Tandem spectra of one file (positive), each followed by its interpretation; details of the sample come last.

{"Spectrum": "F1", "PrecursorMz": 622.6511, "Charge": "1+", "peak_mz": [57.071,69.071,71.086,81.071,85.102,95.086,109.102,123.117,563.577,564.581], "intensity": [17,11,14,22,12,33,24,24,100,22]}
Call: By mass alone: 123.117 C9H15+, 109.102 C8H13+, 95.086 C7H11+, 85.102 C6H13+, 81.071 C6H9+, 71.086 C5H11+, 69.071 C5H9+. No confident formula. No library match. Observed at 8.3 min.

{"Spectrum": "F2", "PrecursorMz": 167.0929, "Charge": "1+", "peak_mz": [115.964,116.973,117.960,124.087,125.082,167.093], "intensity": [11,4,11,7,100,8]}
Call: By mass alone: 125.082 C5H9N4+, 124.087 C6H10N3+. No confident formula. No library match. Observed at 8.4 min.

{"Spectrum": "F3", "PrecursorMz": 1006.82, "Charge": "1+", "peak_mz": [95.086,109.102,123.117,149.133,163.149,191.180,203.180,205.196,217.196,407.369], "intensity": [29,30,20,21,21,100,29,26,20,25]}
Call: By mass alone: 163.149 C12H19+, 149.133 C11H17+, 123.117 C9H15+, 109.102 C8H13+, 95.086 C7H11+. No confident formula. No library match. Observed at 8.5 min.

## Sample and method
Sample origin: Euphorbiaceae
Acquired on: Q-Exactive Plus
Preparation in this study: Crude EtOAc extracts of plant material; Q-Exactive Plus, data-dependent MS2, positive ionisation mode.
Material: plant crude extract
Setting: New Caledonia
Extract: ethyl acetate
Method: Q-Exactive Plus, ddMS2, positive mode
Project: New Caledonian Euphorbiaceae part1
Repository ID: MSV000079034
